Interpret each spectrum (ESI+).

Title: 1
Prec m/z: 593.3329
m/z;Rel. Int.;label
162.093;0.013;
164.070;0.024;
166.088;0.020;
178.085;0.015;
180.104;0.024;
210.114;0.016;
211.124;0.045;C14H15N2+
224.135;0.014;
225.138;0.038;C15H17N2+
269.128;0.016;
270.139;0.015;
271.144;0.040;C16H19N2O2+
283.143;0.042;C17H19N2O2+
285.159;0.133;C17H21N2O2+
286.164;0.018;
343.166;0.851;C19H23N2O4+
344.173;0.773;C19H24N2O4+•
345.179;0.265;
346.185;0.037;
347.191;0.013;
466.235;0.024;
467.242;0.039;C28H35O6+
468.251;0.096;
469.254;0.094;C26H35N3O5+•
470.265;0.149;C26H36N3O5+
471.269;0.051;
591.317;0.379;
593.333;1.000;C33H45N4O6+ precursor
$$$$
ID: Likely formula C33H44N4O6 ([M+H]+, ion C33H45N4O6+). Confidence 0.86. Eluted at 3.7 min.
Structure candidates for C33H44N4O6 [M+H]+, most likely first: CCC1=C(C)C(=O)NC1CC1=NC(=Cc2[nH]c(CC3NC(=O)C(CC)C3C)c(C)c2CCC(=O)O)C(CCC(=O)O)=C1C (in silico) (0.12); CCC=C(C)C(Cc1[nH]c(C=C2N=C(CC3NC(=O)C(C)=C3CC)C(C)=C2CCC(=O)O)c(CCC(=O)O)c1C)NC=O (0.04); not listed (0.84)

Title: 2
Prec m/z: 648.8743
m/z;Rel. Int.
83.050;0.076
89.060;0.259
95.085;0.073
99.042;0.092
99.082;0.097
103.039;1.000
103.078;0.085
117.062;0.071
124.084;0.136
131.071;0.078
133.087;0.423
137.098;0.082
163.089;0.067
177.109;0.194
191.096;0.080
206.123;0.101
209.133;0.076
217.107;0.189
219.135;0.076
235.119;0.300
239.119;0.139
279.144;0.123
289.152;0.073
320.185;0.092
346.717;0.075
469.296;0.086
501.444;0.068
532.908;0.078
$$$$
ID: Fragments with one fitting formula: 131.071 C6H11O3+, 103.039 C4H7O3+, 95.085 C7H11+, 89.060 C4H9O2+, 83.050 C5H7O+. Possible markers: 89.060 (polyethylene glycol unit). Formula: undetermined. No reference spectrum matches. Eluted at 3.7 min.

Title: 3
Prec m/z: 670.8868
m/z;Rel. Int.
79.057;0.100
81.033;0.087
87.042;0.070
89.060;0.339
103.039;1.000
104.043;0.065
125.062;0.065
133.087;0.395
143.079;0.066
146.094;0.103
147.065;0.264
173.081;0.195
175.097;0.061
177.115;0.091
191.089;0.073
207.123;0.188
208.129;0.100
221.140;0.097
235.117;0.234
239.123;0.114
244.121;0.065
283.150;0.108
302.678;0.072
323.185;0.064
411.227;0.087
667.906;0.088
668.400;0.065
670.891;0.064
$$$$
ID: Fragments with one fitting formula: 103.039 C4H7O3+, 89.060 C4H9O2+. Possible markers: 89.060 (polyethylene glycol unit). Formula: undetermined. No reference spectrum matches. Eluted at 3.7 min.

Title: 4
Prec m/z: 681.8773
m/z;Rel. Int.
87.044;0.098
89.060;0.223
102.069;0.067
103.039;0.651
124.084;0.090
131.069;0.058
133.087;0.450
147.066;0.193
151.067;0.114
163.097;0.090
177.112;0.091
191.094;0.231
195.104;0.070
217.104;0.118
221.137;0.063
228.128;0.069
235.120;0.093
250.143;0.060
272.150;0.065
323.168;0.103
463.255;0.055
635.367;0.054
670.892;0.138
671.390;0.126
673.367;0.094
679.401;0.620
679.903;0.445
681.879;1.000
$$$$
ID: Fragments with one fitting formula: 103.039 C4H7O3+, 89.060 C4H9O2+, 87.044 C4H7O2+. Possible markers: 89.060 (polyethylene glycol unit). Formula: undetermined. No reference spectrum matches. Eluted at 3.7 min.

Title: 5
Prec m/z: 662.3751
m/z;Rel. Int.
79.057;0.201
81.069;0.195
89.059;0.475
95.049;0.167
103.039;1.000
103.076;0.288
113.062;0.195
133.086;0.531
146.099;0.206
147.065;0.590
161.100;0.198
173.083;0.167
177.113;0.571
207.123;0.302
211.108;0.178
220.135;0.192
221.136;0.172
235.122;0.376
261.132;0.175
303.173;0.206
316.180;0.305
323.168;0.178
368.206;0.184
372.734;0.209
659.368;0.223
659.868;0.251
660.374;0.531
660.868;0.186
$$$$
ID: Fragments with one fitting formula: 103.076 C5H11O2+, 103.039 C4H7O3+, 89.059 C4H9O2+, 81.069 C6H9+. Possible markers: 89.059 (polyethylene glycol unit). Formula: undetermined. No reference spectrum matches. Eluted at 3.7 min.

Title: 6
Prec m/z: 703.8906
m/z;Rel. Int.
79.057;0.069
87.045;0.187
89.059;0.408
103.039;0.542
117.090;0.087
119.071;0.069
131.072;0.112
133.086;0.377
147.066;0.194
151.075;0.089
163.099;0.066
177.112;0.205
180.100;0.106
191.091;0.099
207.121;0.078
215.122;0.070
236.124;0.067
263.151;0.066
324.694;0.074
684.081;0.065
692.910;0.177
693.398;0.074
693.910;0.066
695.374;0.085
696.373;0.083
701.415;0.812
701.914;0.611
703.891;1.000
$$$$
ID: Fragments with one fitting formula: 103.039 C4H7O3+, 89.059 C4H9O2+. Possible markers: 89.059 (polyethylene glycol unit). Formula: undetermined. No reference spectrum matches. Eluted at 3.7 min.

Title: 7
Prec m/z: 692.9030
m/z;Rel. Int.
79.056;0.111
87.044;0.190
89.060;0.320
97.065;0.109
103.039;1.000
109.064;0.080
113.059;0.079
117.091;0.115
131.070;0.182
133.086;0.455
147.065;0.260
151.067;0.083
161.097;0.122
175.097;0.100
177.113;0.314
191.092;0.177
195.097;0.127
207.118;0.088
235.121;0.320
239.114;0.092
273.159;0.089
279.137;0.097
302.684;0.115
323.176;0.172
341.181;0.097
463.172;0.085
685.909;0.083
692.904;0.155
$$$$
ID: Fragments with one fitting formula: 131.070 C6H11O3+, 117.091 C6H13O2+, 103.039 C4H7O3+, 97.065 C6H9O+, 89.060 C4H9O2+, 87.044 C4H7O2+. Possible markers: 89.060 (polyethylene glycol unit). Formula: undetermined. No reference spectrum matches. Eluted at 3.7 min.

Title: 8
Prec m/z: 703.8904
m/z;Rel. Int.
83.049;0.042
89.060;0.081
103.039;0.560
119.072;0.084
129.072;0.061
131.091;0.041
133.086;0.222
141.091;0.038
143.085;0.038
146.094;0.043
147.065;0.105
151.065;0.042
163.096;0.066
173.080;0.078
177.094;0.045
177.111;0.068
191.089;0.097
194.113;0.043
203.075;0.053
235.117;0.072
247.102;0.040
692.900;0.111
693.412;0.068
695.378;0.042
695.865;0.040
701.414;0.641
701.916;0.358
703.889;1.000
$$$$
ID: Fragments with one fitting formula: 143.085 C11H11+, 141.091 C8H13O2+, 103.039 C4H7O3+, 89.060 C4H9O2+. Formula: undetermined. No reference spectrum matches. Eluted at 3.8 min.

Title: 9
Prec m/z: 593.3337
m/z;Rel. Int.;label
164.074;0.030;
166.088;0.017;
180.101;0.020;
211.124;0.044;C14H15N2+
212.129;0.028;
225.138;0.035;C15H17N2+
226.147;0.015;
269.130;0.019;
270.135;0.023;
271.144;0.038;C16H19N2O2+
283.142;0.020;
284.147;0.011;
285.159;0.117;C17H21N2O2+
286.165;0.014;
299.176;0.015;
325.153;0.019;
343.166;0.715;
344.173;0.688;
345.179;0.218;
346.182;0.034;
466.234;0.021;
467.241;0.020;
468.248;0.104;C26H34N3O5+
469.256;0.126;C28H37O6+
470.264;0.095;C26H36N3O5+
471.264;0.011;
591.316;0.268;
593.333;1.000;C33H45N4O6+ precursor
$$$$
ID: Likely formula C33H44N4O6 ([M+H]+, ion C33H45N4O6+). Confidence 0.86. Eluted at 3.8 min.
Structure candidates for C33H44N4O6 [M+H]+, most likely first: CCC1=C(C)C(=O)NC1CC1=NC(=Cc2[nH]c(CC3NC(=O)C(CC)C3C)c(C)c2CCC(=O)O)C(CCC(=O)O)=C1C (in silico) (0.12); CCC=C(C)C(Cc1[nH]c(C=C2N=C(CC3NC(=O)C(C)=C3CC)C(C)=C2CCC(=O)O)c(CCC(=O)O)c1C)NC=O (0.04); not listed (0.84)

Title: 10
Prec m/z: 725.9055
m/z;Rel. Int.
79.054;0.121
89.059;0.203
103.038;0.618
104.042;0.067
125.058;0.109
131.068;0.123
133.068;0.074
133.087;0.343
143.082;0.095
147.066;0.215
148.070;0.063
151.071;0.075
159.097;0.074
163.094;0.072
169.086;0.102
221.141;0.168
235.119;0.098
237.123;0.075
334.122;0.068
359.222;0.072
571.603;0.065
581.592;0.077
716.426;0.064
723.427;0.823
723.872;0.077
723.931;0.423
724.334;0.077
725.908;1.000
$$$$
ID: Fragments with one fitting formula: 103.038 C4H7O3+, 89.059 C4H9O2+, 79.054 C6H7+. Possible markers: 89.059 (polyethylene glycol unit). Formula: undetermined. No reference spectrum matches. Eluted at 3.8 min.

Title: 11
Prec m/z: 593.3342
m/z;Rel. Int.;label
89.058;0.017;
133.087;0.017;
164.071;0.033;C9H10NO2+
180.102;0.023;
211.124;0.050;C14H15N2+
212.130;0.021;
225.138;0.029;
226.145;0.019;
270.134;0.019;
271.144;0.022;
283.145;0.023;
285.161;0.164;C17H21N2O2+
286.160;0.017;
299.173;0.012;
303.176;0.013;
343.091;0.012;
343.165;0.824;C19H23N2O4+
344.172;0.709;C19H24N2O4+•
345.177;0.245;
346.184;0.049;
466.232;0.031;
467.242;0.040;C28H35O6+
468.249;0.136;C26H34N3O5+
469.254;0.108;C26H35N3O5+•
470.267;0.154;C31H36NO3+
471.271;0.035;
591.317;0.379;
593.333;1.000;C33H45N4O6+ precursor
$$$$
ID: Likely formula C33H44N4O6 ([M+H]+, ion C33H45N4O6+). Confidence 0.86. Eluted at 3.8 min.
Structure candidates for C33H44N4O6 [M+H]+, most likely first: CCC1=C(C)C(=O)NC1CC1=NC(=Cc2[nH]c(CC3NC(=O)C(CC)C3C)c(C)c2CCC(=O)O)C(CCC(=O)O)=C1C (in silico) (0.12); CCC=C(C)C(Cc1[nH]c(C=C2N=C(CC3NC(=O)C(C)=C3CC)C(C)=C2CCC(=O)O)c(CCC(=O)O)c1C)NC=O (0.04); not listed (0.84)

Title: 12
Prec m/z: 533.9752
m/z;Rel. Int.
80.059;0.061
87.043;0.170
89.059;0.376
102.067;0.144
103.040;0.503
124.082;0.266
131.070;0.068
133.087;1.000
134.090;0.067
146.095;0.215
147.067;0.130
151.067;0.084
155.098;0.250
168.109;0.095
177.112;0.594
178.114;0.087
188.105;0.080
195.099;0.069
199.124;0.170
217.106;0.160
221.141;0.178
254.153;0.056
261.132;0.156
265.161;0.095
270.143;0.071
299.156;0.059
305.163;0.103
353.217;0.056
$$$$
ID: Fragments with one fitting formula: 89.059 C4H9O2+, 87.043 C4H7O2+. Possible markers: 89.059 (polyethylene glycol unit). Formula: undetermined. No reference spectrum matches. Eluted at 3.8 min.

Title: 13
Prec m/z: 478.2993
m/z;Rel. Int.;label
89.059;0.011;
120.079;0.010;
129.071;0.011;
133.085;0.010;
206.050;0.008;
230.769;0.009;
271.147;0.022;
273.089;0.008;
315.734;0.008;
358.152;0.029;
359.164;0.015;
364.299;0.012;
380.332;0.736;C27H42N+
381.334;0.346;
382.346;0.196;C27H44N+
383.353;0.033;
398.342;0.310;C27H44NO+
399.345;0.064;
400.358;0.057;
458.289;0.008;
478.298;1.000;C27H44NO4S+ precursor
$$$$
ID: Tentative composition C27H44NO4S+. Confidence 0.63. Eluted at 3.9 min.

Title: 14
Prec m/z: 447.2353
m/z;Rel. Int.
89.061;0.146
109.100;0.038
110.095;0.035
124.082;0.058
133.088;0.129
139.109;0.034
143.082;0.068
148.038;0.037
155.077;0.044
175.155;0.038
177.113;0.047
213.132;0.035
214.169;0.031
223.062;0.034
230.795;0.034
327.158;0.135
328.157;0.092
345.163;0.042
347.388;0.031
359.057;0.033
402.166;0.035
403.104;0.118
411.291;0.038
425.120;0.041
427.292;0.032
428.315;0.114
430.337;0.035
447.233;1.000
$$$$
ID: Tentative composition C23H36NaO7+. This scan alone may not settle the call. Eluted at 3.9 min.

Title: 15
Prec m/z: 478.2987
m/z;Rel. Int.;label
380.332;0.836;C27H42N+
381.334;0.238;
382.339;0.040;
398.343;0.230;C27H44NO+
399.346;0.081;
400.349;0.019;
478.299;1.000;C27H44NO4S+ precursor
$$$$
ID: Tentative composition C27H44NO4S+. Likely class: Steroids and steroid derivatives. Confidence 0.63. Eluted at 3.9 min.

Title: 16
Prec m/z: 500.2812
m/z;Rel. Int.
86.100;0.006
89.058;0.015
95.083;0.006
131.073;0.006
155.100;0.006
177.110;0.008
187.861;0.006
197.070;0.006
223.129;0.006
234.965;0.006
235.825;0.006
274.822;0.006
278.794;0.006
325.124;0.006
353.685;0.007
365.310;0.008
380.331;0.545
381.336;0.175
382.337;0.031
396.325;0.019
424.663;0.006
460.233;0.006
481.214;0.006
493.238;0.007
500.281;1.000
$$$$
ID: Tentative composition C27H43NNaO4S+. Eluted at 3.9 min.

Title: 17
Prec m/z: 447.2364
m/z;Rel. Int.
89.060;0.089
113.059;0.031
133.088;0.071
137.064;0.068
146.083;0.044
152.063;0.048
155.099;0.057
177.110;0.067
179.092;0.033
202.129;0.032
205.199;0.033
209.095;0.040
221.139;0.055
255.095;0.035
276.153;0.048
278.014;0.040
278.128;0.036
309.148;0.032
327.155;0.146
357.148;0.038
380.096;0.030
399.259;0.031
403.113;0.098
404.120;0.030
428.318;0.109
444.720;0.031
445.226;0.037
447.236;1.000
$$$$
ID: Tentative composition C23H36NaO7+. This scan alone may not settle the call. Eluted at 3.9 min.

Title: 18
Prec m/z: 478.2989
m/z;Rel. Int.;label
380.332;0.860;C27H42N+
381.335;0.250;
382.340;0.046;
398.342;0.280;C27H44NO+
399.344;0.074;
400.349;0.018;
478.299;1.000;C27H44NO4S+ precursor
$$$$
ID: Tentative composition C27H44NO4S+. Likely class: Steroids and steroid derivatives. Confidence 0.63. Eluted at 3.9 min.

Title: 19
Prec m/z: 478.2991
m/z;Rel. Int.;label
89.059;0.012;
380.331;0.893;C27H42N+
381.336;0.257;
382.339;0.043;
398.342;0.286;C27H44NO+
399.345;0.083;
400.347;0.011;
478.298;1.000;C27H44NO4S+ precursor
$$$$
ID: Tentative composition C27H44NO4S+. Likely class: Steroids and steroid derivatives. Confidence 0.63. Eluted at 3.9 min.

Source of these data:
Sample origin: Homo sapiens
MS platform: maXis
Study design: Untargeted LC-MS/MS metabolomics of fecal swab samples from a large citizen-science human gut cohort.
Material: feces
Clinical group: healthy
Extract: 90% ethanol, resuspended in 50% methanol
Data set: AmericanGut3K dataset
Keywords: Fecal
